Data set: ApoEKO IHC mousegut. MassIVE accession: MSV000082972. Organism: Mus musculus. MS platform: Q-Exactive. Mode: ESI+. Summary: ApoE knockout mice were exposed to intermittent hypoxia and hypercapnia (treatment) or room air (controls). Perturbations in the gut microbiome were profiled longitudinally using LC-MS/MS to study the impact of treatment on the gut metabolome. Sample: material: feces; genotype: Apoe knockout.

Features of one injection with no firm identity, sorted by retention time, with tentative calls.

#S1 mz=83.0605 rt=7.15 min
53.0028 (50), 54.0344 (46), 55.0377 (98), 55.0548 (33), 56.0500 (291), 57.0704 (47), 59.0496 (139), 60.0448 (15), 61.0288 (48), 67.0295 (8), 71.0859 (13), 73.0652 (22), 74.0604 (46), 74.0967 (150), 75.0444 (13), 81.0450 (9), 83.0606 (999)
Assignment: Likely formula C4H6N2 ([M+H]+, ion C4H7N2+).

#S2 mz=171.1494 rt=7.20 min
55.0547 (45, C4H7+), 59.0609 (26), 60.0448 (22), 70.0655 (35), 72.0447 (528, C3H6NO+), 83.0857 (137, C6H11+), 84.0446 (43, C4H6NO+), 84.0810 (24), 86.0603 (21), 86.0966 (149, C5H12N+), 88.0760 (18), 89.0711 (880, C3H9N2O+), 111.0920 (28), 112.0398 (38), 112.0760 (71, C6H10NO+), 114.0552 (27), 114.0917 (28), 129.1027 (23), 130.0504 (33), 130.0616 (96), 130.0868 (25), 132.1025 (30), 154.0869 (20), 171.1495 (999, C9H19N2O+ (precursor))
Assignment: Likely formula C9H18N2O ([M+H]+, ion C9H19N2O+). (p = 0.90).
Possible structures for C9H18N2O [M+H]+ (probability): 0.45 3-Cyclohexyl-1,1-dimethylurea, CN(C)C(=O)NC1CCCCC1; 0.55 none of these

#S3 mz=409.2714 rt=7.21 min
55.0548 (47, C4H7+), 57.0340 (100, C3H5O+), 57.0704 (97, C4H9+), 69.0702 (110, C5H9+), 71.0859 (76, C5H11+), 81.0702 (67, C6H9+), 83.0857 (129, C6H11+), 85.1014 (53, C6H13+), 89.0599 (37), 95.0856 (97, C7H11+), 97.1014 (126, C7H13+), 109.1015 (41, C8H13+), 111.1172 (71, C8H15+), 113.0001 (775, CH6O4P+), 169.0264 (999, C4H10O5P+), 170.0296 (40), 368.3890 (228), 369.3925 (81)
Assignment: Likely formula C20H41O6P ([M+H]+, ion C20H42O6P+). (p = 0.89).
Possible structures for C20H41O6P [M+H]+ (probability): 0.19 CCCCCCCCCCCCCCCC1OCC(COP(=O)(O)OC)O1 (in silico); 0.81 none of these

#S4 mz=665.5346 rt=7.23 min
57.0340 (33, C3H5O+), 57.0704 (47, C4H9+), 59.0496 (130, C3H7O+), 60.0449 (142), 67.0547 (30, C5H7+), 69.0702 (29, C5H9+), 71.0859 (43, C5H11+), 81.0701 (41, C6H9+), 83.0858 (33, C6H11+), 85.1014 (13, C6H13+), 87.0442 (23, C4H7O2+), 95.0857 (60, C7H11+), 97.1013 (13, C7H13+), 109.1014 (12, C8H13+), 115.0369 (86, C3H8NaO3+), 117.0913 (25, C6H13O2+), 250.2530 (30), 262.2536 (50), 264.2689 (34), 270.2794 (26), 280.2635 (57), 298.2745 (32), 325.2354 (97, C17H34NaO4+), 326.2388 (13), 353.2667 (61, C19H38NaO4+), 396.4208 (24), 648.6294 (28), 665.5341 (999, C38H74NaO7+ (precursor))
Assignment: Ion formula probably C38H74NaO7+. (p = 0.73)

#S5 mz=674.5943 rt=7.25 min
57.0340 (177, C3H5O+), 57.0704 (261, C4H9+), 59.0497 (185, C3H7O+), 67.0546 (117, C5H7+), 69.0703 (155, C5H9+), 71.0859 (264, C5H11+), 75.0444 (105, C3H7O2+), 81.0702 (241, C6H9+), 83.0857 (208, C6H11+), 85.1015 (185, C6H13+), 95.0857 (447, C7H11+), 96.0890 (26), 97.1014 (192, C7H13+), 109.1016 (239, C8H13+), 111.1171 (107, C8H15+), 117.0912 (37), 123.1172 (124, C9H15+), 137.1332 (40), 151.1487 (52, C11H19+), 211.2064 (105, C14H27O+), 239.2378 (78, C16H31O+), 252.2692 (72, C17H34N+), 280.3005 (105, C19H38N+), 285.2429 (999, C17H33O3+), 286.2462 (195), 299.2590 (51, C18H35O3+), 313.2742 (702, C19H37O3+), 314.2774 (184)
Assignment: Likely formula C39H76O7 ([M+NH4]+, ion C39H80NO7+). (p = 0.71)

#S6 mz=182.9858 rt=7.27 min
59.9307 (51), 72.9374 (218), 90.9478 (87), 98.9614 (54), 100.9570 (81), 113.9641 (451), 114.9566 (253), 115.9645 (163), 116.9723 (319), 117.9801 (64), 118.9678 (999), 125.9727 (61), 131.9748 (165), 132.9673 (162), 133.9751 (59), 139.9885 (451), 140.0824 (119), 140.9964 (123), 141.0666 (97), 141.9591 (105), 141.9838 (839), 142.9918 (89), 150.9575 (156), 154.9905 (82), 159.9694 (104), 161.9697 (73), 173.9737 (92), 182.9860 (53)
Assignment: Likely inorganic or metal-containing ion. (p = 0.80)

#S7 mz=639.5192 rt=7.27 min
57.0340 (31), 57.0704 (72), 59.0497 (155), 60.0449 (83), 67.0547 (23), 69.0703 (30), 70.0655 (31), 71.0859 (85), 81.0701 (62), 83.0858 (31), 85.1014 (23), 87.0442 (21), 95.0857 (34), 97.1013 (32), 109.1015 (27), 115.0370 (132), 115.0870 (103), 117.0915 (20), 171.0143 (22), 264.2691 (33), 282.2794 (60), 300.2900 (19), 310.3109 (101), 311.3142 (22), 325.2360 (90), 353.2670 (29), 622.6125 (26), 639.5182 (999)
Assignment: Low-mass fragments fit 117.0915 C6H13O2+, 115.0870 C5H11N2O+, 109.1015 C8H13+, 97.1013 C7H13+, 95.0857 C7H11+, 87.0442 C4H7O2+, 85.1014 C6H13+, 83.0858 C6H11+, 81.0701 C6H9+, 71.0859 C5H11+, 70.0655 C4H8N+, 69.0703 C5H9+, 67.0547 C5H7+, 60.0449 C2H6NO+, 59.0497 C3H7O+, 57.0704 C4H9+, 57.0340 C3H5O+. Commonly read as 70.0655 (proline immonium), though other structures fit.

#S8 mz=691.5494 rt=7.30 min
57.0704 (8, C4H9+), 59.0497 (38, C3H7O+), 69.0703 (6, C5H9+), 71.0859 (7, C5H11+), 81.0701 (11, C6H9+), 83.0857 (9, C6H11+), 85.1014 (6, C6H13+), 95.0857 (11, C7H11+), 115.0370 (80, C3H8NaO3+), 117.0913 (6, C6H13O2+), 184.0741 (29, C9H12O4+•), 250.2534 (36), 264.2691 (23), 278.2856 (20), 282.2801 (9), 292.3007 (30), 331.6956 (5), 353.2666 (118, C19H38NaO4+), 354.2703 (31), 361.2723 (37, C21H38NaO3+), 362.2747 (18), 435.3108 (6), 691.5496 (999, C40H76NaO7+ (precursor))
Assignment: Likely formula C40H76O7 ([M+Na]+, ion C40H76NaO7+). (p = 0.70)

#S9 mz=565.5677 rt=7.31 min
145.0865 (27), 281.2955 (304, C18H37N2+), 282.2796 (999, C18H36NO+), 283.2828 (205), 299.3060 (213, C18H39N2O+), 300.3096 (43), 309.3268 (276, C20H41N2+), 310.3110 (900, C20H40NO+), 311.3142 (211), 327.3374 (180, C20H43N2O+), 328.3408 (46), 565.5676 (58, C36H73N2O2+ (precursor))
Assignment: Likely N-[2-(hexadecanoylamino)ethyl]octadecanamide, CCCCCCCCCCCCCCCCCC(=O)NCCNC(=O)CCCCCCCCCCCCCCC or a close isomer (C36H72N2O2, [M+H]+). Class: Fatty Acyls. (p = 0.73).
Possible structures for C36H72N2O2 [M+H]+ (probability): 0.73 N-[2-(hexadecanoylamino)ethyl]octadecanamide, CCCCCCCCCCCCCCCCCC(=O)NCCNC(=O)CCCCCCCCCCCCCCC; 0.27 none of these

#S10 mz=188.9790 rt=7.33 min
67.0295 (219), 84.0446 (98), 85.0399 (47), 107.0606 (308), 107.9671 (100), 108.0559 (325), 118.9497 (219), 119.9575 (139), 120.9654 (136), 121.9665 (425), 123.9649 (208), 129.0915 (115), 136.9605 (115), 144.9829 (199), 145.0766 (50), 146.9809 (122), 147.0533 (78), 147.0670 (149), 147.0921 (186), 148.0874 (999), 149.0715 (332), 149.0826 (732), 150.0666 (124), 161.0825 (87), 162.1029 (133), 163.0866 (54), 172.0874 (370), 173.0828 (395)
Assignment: No confident match or formula.

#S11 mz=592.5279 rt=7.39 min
57.0705 (20), 209.1182 (23), 237.1125 (42), 282.2798 (31), 309.3270 (284), 310.3110 (999, C20H40NO+), 311.3146 (91), 327.3376 (206), 338.3432 (22), 592.5283 (672, C35H71NNaO4+ (precursor))
Assignment: Probably Cer 35:0;O3, C35H71NO4, as [M+Na]+. This ion alone may not settle the call. (p = 0.89)

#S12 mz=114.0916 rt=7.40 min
54.0344 (52, C3H4N+), 55.0184 (40, C3H3O+), 55.0548 (61, C4H7+), 56.0500 (126, C3H6N+), 58.0657 (99, C3H8N+), 59.0371 (244), 59.0609 (316), 60.0449 (67, C2H6NO+), 67.0295 (33), 68.0499 (82, C4H6N+), 69.0451 (42), 69.0702 (45, C5H9+), 70.0655 (291, C4H8N+), 71.0607 (39), 72.0448 (144, C3H6NO+), 72.0811 (212, C4H10N+), 73.0764 (300), 74.0479 (40), 74.0604 (146, C3H8NO+), 74.0968 (175), 79.0544 (39, C6H7+), 83.0606 (444), 84.0639 (36), 86.0602 (102, C4H8NO+), 96.0445 (92), 96.0809 (101, C6H10N+), 97.0763 (78), 114.0917 (999, C6H12NO+ (precursor))
Assignment: Likely formula C6H11NO ([M+H]+, ion C6H12NO+). (p = 0.77).
Possible structures for C6H11NO [M+H]+ (probability): 0.48 Caprolactam, OC1=NCCCCC1; 0.06 3-iminohexan-2-one, CCCC(=N)C(C)=O; 0.46 none of these

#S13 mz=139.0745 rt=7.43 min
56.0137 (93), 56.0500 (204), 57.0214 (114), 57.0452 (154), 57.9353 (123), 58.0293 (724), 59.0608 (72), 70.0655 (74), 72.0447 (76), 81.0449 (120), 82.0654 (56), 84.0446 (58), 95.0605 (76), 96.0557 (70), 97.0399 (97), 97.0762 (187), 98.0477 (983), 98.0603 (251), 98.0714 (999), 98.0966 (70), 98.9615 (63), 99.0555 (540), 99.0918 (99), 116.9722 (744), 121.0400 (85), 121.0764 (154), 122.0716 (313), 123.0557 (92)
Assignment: Low-mass fragments fit 123.0557 C6H7N2O+, 122.0716 C6H8N3+, 99.0555 C4H7N2O+, 98.0714 C4H8N3+, 98.0603 C5H8NO+, 97.0762 C5H9N2+, 97.0399 C4H5N2O+, 96.0557 C4H6N3+, 95.0605 C5H7N2+, 84.0446 C4H6NO+, 82.0654 C5H8N+, 81.0449 C4H5N2+, 72.0447 C3H6NO+, 70.0655 C4H8N+, 59.0608 C2H7N2+.

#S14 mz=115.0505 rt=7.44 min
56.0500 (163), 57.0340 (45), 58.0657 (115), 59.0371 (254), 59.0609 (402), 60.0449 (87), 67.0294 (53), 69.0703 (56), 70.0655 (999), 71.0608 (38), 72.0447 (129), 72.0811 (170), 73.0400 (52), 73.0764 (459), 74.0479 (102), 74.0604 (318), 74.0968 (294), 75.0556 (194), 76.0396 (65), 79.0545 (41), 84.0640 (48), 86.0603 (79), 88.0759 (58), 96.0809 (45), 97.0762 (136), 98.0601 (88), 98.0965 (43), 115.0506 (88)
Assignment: Ion formula probably C4H7N2O2+. This spectrum alone may not be enough to confirm it.

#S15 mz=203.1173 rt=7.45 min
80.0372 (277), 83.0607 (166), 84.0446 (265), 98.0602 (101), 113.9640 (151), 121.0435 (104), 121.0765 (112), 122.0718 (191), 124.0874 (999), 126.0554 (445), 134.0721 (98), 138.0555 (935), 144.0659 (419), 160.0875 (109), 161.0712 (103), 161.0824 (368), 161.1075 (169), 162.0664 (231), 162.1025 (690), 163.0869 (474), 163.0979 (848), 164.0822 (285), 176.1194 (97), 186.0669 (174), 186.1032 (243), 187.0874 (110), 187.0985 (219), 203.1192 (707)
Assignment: Mass differences fit C2H2O to 161.1075, C3H6 to 161.0712. Low-mass fragments fit 163.0979 C8H11N4+, 162.1025 C9H12N3+, 161.1075 C10H13N2+, 161.0824 C8H9N4+, 160.0875 C9H10N3+, 144.0659 C6H10NO3+, 134.0721 C7H8N3+, 121.0765 C7H9N2+, 98.0602 C5H8NO+, 84.0446 C4H6NO+, 83.0607 C4H7N2+. Commonly read as 84.0446 (glutamate or glutamine fragment), though other structures fit.

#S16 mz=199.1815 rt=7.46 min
60.0449 (36), 72.0448 (49, C3H6NO+), 74.0968 (999, C4H12N+), 75.1001 (40), 83.0858 (58, C6H11+), 94.0652 (73, C6H8N+), 100.0759 (335, C5H10NO+), 102.0915 (41, C5H12NO+), 106.0654 (47, C7H8N+), 107.0494 (291, C7H7O+), 115.9645 (37), 117.9598 (47), 140.0713 (42), 140.1077 (40), 158.1542 (316, C9H20NO+), 159.0665 (41), 199.1814 (295, C11H23N2O+ (precursor))
Assignment: Ion formula probably C11H23N2O+. Class: Organic carbonic acids and derivatives. (p = 0.87)

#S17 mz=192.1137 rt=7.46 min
109.0763 (226, C6H9N2+), 110.0604 (109, C6H8NO+), 110.0716 (158, C5H8N3+), 123.0920 (112, C7H11N2+), 123.9648 (155), 124.0875 (162, C6H10N3+), 128.0196 (152), 129.9330 (121), 133.0763 (158, C8H9N2+), 134.0607 (121, C8H8NO+), 134.0720 (138, C7H8N3+), 135.0447 (290), 135.0558 (163, C7H7N2O+), 135.0921 (199, C8H11N2+), 149.0828 (128), 150.0667 (265, C7H8N3O+), 150.0779 (214), 150.1030 (467, C8H12N3+), 151.0620 (223), 151.0870 (521, C8H11N2O+), 151.0983 (402), 152.0710 (135), 152.0822 (647, C7H10N3O+), 165.1026 (138, C9H13N2O+), 165.1139 (116), 175.0874 (182, C10H11N2O+), 176.0824 (301, C9H10N3O+), 192.1138 (999, C10H14N3O+ (precursor))
Assignment: Ion formula probably C10H14N3O+. This spectrum alone may not be enough to confirm it. (p = 0.68)

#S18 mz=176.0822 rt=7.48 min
88.0217 (184), 94.0653 (38, C6H8N+), 95.0242 (40, C4H3N2O+), 95.0606 (22, C5H7N2+), 107.0608 (72, C6H7N2+), 109.0764 (32, C6H9N2+), 118.0058 (39), 130.0326 (49), 134.0718 (213, C7H8N3+), 135.0558 (71, C7H7N2O+), 135.0671 (91), 135.0921 (125), 136.0512 (58, C6H6N3O+), 136.0622 (44), 136.0763 (44, C8H10NO+), 136.0874 (149), 136.1002 (45), 137.0464 (48), 137.0714 (23, C7H9N2O+), 148.0874 (61, C8H10N3+), 149.0712 (51, C8H9N2O+), 149.0826 (40), 149.1077 (41), 150.1030 (49), 158.0715 (78, C9H8N3+), 159.0921 (37), 160.0871 (50), 176.0824 (999, C9H10N3O+ (precursor))
Assignment: Ion formula probably C9H10N3O+. (p = 0.52)

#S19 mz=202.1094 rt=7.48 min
80.0371 (234, C4H4N2+•), 83.0858 (71), 84.0446 (206), 119.0607 (71, C7H7N2+), 120.0561 (183, C6H6N3+), 121.0434 (253), 121.0765 (87, C7H9N2+), 122.0716 (61, C6H8N3+), 124.0873 (999, C6H10N3+), 126.0554 (426), 134.0718 (85, C7H8N3+), 138.0555 (502), 144.0660 (85), 160.0871 (239, C9H10N3+), 161.0714 (270), 161.0823 (604, C8H9N4+), 161.1077 (164), 162.0555 (134), 162.0665 (209), 162.0908 (208, C8H10N4+•), 162.1028 (586, C9H12N3+), 163.0872 (86), 163.0981 (86, C8H11N4+), 168.0662 (75), 174.1031 (70), 175.0983 (364, C9H11N4+), 186.1031 (158), 202.1094 (909, C10H12N5+ (precursor))
Assignment: Ion formula probably C10H12N5+. This spectrum alone may not be enough to confirm it. (p = 0.53)
